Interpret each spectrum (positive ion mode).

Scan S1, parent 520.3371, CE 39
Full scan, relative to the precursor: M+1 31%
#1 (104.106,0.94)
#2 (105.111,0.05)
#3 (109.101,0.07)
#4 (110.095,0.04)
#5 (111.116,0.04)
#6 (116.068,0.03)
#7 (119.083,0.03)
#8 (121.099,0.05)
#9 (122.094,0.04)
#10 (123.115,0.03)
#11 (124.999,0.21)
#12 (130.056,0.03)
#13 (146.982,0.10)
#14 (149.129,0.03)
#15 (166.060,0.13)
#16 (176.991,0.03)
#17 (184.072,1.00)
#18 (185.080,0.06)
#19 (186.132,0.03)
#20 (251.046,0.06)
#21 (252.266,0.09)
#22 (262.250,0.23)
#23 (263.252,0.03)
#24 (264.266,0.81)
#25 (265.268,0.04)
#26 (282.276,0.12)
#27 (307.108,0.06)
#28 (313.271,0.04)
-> C26H51NO7P+; most likely C26H50NO7P as [M+H]+. No structure assigned. Likely class: Glycerophospholipids. Confidence 0.79. RT = 10.5 min.
Peak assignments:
104.106 = C5H14NO+
109.101 = C8H13+
124.999 = C2H6O4P+
166.060 = C9H10O3+•
184.072 = C5H15NO4P+
185.080 = C9H13O4+
251.046 = C12H12O4P+
252.266 = C17H34N+
262.250 = C18H32N+
264.266 = C18H34N+
282.276 = C18H36NO+
313.271 = C19H37O3+

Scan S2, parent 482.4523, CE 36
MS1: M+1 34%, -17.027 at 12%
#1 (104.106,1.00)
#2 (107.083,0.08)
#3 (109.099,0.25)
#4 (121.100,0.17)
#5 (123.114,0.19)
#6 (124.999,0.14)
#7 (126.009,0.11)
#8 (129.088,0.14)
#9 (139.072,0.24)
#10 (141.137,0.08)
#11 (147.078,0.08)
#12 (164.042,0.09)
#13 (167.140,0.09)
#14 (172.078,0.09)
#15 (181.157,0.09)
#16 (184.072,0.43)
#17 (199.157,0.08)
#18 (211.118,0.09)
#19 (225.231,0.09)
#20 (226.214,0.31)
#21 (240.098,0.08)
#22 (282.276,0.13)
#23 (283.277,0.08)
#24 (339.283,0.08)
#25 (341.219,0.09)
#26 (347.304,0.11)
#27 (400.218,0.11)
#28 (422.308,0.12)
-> Fragments with one fitting formula: 141.137 C8H17N2+, 121.100 C9H13+, 104.106 C5H14NO+. Possible markers: 104.106 (choline). RT = 10.5 min

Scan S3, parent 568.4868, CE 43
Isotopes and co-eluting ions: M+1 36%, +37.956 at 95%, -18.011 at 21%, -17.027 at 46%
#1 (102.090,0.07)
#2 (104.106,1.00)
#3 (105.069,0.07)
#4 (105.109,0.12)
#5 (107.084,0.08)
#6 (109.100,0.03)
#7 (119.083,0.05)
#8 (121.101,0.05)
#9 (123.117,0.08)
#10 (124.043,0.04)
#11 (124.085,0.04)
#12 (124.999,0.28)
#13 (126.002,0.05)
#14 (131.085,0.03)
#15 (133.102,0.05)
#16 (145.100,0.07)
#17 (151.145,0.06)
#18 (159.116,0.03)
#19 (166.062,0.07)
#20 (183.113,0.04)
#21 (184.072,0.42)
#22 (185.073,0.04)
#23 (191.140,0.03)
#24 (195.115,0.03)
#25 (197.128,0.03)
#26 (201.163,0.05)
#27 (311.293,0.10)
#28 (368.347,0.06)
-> Fragments with one fitting formula: 145.100 C11H13+, 121.101 C9H13+, 107.084 C8H11+, 105.069 C8H9+, 104.106 C5H14NO+. Possible markers: 104.106 (choline). RT = 10.5 min

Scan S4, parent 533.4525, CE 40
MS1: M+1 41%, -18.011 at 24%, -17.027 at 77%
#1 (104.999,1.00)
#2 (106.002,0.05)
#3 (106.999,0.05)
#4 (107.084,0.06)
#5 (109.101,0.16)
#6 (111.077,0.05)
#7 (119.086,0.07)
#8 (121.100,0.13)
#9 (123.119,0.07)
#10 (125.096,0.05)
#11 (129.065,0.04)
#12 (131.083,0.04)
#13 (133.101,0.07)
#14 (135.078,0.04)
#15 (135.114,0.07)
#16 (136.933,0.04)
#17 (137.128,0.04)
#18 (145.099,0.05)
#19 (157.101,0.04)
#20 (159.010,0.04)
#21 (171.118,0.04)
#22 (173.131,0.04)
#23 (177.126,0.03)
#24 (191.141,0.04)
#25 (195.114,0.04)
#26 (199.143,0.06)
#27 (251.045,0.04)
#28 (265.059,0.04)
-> Fragments with one fitting formula: 133.101 C10H13+, 125.096 C8H13O+, 121.100 C9H13+, 109.101 C8H13+. RT = 10.5 min

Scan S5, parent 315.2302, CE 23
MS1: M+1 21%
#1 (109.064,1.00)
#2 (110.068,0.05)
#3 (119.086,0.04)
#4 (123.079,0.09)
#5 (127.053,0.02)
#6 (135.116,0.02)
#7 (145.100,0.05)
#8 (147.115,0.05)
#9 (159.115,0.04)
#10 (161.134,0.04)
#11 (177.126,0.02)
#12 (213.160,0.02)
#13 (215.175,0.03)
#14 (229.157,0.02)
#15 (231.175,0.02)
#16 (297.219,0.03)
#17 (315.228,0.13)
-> [M+H]+ of C21H30O2; best candidate, uncertain: progesterone, CC(=O)C1CCC2C3CCC4=CC(=O)CCC4(C)C3CCC12C. Likely class: Steroids and steroid derivatives. Confidence 0.58. RT = 10.5 min.
Peak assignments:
109.064 = C7H9O+
123.079 = C8H11O+ (loss of C13H20O)
145.100 = C11H13+ (loss of C10H18O2)
147.115 = C11H15+ (loss of C10H16O2)
159.115 = C12H15+ (loss of C9H16O2)
315.228 = precursor
Possible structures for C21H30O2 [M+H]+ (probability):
progesterone, CC(=O)C1CCC2C3CCC4=CC(=O)CCC4(C)C3CCC12C, p=0.58
C=C1CCC(O)CC1=CC=C1CCCC2(C)C(C(C)=O)CCC12, p=0.08
CC(=O)C1CCC2C1CCC1(C)C2CCC2=CC(=O)CCC21C, p=0.07
CC(C)C12CCC3C(CCC4=CC(=O)CCC43C)C1CCC2=O, p=0.04
something else, p=0.23

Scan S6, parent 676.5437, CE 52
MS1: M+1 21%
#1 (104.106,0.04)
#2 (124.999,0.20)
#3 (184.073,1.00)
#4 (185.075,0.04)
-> Probably SM 32:1;O2, C37H75N2O6P, as [M+H]+. The selected precursor is its M+1 isotope peak. Confidence 0.89. RT = 10.6 min

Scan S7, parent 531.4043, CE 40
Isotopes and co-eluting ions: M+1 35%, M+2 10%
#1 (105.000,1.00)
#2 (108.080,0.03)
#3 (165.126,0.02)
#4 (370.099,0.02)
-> Best ion formula, uncertain: C30H59O5S+. Likely class: Carboxylic acids and derivatives. Confidence 0.81. RT = 10.6 min.
Peak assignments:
105.000 = C3H5O2S+

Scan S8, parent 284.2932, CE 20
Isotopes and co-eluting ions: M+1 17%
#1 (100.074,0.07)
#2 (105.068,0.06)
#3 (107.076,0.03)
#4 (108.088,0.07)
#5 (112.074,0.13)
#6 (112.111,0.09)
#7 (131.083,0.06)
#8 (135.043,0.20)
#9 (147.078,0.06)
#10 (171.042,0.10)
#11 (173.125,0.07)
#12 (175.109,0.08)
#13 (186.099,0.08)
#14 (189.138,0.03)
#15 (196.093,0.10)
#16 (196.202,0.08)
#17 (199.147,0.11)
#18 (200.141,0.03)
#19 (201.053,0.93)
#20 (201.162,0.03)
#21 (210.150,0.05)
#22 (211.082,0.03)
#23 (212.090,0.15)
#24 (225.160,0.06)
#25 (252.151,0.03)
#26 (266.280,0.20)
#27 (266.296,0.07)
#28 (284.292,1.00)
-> Best ion formula, uncertain: C18H38NO+. Much of the strong signal is not assigned to this ion. RT = 10.6 min

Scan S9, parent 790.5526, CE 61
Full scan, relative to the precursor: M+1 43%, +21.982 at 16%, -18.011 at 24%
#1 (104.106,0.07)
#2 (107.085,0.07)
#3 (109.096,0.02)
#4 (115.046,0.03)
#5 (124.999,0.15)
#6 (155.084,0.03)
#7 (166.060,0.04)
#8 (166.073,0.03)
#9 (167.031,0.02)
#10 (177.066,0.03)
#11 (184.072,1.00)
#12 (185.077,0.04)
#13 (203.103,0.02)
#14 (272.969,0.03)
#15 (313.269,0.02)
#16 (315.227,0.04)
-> C42H81NO10P+; most likely C42H80NO10P as [M+H]+. No structure assigned. Likely class: Glycerophospholipids. Confidence 0.89. RT = 10.6 min.
Peak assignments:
104.106 = C5H14NO+
107.085 = C8H11+
124.999 = C2H6O4P+
184.072 = C5H15NO4P+

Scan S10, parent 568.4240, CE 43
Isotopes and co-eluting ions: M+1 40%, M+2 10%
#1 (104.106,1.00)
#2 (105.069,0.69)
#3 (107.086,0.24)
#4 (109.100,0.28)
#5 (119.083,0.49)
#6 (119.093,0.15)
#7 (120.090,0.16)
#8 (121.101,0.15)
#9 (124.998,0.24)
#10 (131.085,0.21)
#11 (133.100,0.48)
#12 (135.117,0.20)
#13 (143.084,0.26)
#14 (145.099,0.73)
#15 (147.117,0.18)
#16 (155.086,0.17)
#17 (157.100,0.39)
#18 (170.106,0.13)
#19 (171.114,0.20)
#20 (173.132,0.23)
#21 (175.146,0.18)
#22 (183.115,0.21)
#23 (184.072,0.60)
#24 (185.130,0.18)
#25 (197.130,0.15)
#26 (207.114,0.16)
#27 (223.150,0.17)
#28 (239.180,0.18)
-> Fragments with one fitting formula: 173.132 C13H17+, 157.100 C12H13+, 145.099 C11H13+, 143.084 C11H11+, 133.100 C10H13+, 131.085 C10H11+, 121.101 C9H13+, 109.100 C8H13+, 107.086 C8H11+, 105.069 C8H9+, 104.106 C5H14NO+. Possible markers: 104.106 (choline). RT = 10.6 min

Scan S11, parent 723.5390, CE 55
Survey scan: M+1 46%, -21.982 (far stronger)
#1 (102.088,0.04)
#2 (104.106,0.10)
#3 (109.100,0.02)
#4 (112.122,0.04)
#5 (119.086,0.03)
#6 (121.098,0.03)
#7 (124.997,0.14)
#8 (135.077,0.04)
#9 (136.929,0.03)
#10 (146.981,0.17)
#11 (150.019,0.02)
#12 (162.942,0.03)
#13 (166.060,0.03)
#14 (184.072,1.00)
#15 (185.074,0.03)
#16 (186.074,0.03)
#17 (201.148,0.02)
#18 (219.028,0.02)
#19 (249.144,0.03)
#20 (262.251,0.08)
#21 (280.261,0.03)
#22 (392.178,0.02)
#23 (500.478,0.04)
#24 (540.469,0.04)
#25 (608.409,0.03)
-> Best ion formula, uncertain: C39H77N2NaO6P+. Confidence 0.65. RT = 10.6 min.
Peak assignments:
104.106 = C5H14NO+
124.997 = C4HN2O3+
146.981 = C2H5NaO4P+
262.251 = C18H32N+

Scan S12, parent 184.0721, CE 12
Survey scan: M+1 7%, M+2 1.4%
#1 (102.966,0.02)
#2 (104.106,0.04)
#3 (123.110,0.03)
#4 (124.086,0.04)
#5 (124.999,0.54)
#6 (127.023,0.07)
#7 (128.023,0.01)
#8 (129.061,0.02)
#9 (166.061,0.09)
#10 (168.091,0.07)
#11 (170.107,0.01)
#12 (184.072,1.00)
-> Composition C5H15NO4P+; not identified further. A better scan would help confirm this. Confidence 0.98. RT = 10.6 min.
Peak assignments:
104.106 = C5H14NO+ (loss of HPO3)
124.999 = C2H6O4P+ (loss of C3H9N)
166.061 = C5H13NO3P+ (loss of H2O)
184.072 = precursor

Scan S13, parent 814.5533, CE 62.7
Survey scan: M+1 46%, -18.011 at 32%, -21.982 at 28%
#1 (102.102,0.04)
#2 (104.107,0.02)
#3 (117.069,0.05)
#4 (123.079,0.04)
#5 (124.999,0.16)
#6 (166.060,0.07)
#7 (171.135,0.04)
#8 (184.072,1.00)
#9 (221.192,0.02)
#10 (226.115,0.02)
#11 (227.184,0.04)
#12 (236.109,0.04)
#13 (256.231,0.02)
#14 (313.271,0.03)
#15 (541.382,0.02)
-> C44H81NO10P+; most likely C44H80NO10P as [M+H]+. No structure assigned. Confidence 0.75. RT = 10.7 min.
Peak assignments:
117.069 = C9H9+
124.999 = C2H6O4P+
184.072 = C5H15NO4P+
Possible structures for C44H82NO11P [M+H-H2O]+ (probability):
p-isopgf2-pc, CCCCCCCCCCCCCCCC(=O)OCC(COP(=O)([O-])OCC[N+](C)(C)C)OC(=O)CCCC=CCC1C(O)CC(O)C1C=CC(O)CCCCC, p=0.08
something else, p=0.92

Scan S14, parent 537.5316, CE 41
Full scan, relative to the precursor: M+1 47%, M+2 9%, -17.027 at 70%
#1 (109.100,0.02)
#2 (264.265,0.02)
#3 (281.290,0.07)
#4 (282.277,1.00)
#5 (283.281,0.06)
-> Tentatively N-[2-(hexadecanoylamino)ethyl]hexadecanamide, CCCCCCCCCCCCCCCC(=O)NCCNC(=O)CCCCCCCCCCCCCCC or a related isomer (C34H68N2O2, [M+H]+). Confidence 0.66. RT = 10.7 min.
Peak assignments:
282.277 = C18H36NO+
Possible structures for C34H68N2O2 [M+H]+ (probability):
N-[2-(hexadecanoylamino)ethyl]hexadecanamide, CCCCCCCCCCCCCCCC(=O)NCCNC(=O)CCCCCCCCCCCCCCC, p=0.66
something else, p=0.34

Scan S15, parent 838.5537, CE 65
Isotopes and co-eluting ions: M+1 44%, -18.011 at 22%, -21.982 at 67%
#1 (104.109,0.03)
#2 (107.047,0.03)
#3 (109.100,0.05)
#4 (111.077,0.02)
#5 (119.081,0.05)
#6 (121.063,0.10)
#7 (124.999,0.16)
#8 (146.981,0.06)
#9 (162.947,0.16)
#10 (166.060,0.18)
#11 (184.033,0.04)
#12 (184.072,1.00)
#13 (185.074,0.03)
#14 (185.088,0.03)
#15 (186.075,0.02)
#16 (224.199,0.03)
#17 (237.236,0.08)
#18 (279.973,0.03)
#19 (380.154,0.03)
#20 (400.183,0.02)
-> C46H81NO10P+; most likely C46H80NO10P as [M+H]+. No structure assigned. Likely class: Glycerophospholipids. Confidence 0.85. RT = 10.7 min.
Peak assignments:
109.100 = C8H13+
121.063 = C8H9O+
124.999 = C2H6O4P+
184.072 = C5H15NO4P+

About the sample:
Source: Homo sapiens
MS platform: Agilent 6550 QTOF
Material: follicular fluid
Method: RPLC positive mode
This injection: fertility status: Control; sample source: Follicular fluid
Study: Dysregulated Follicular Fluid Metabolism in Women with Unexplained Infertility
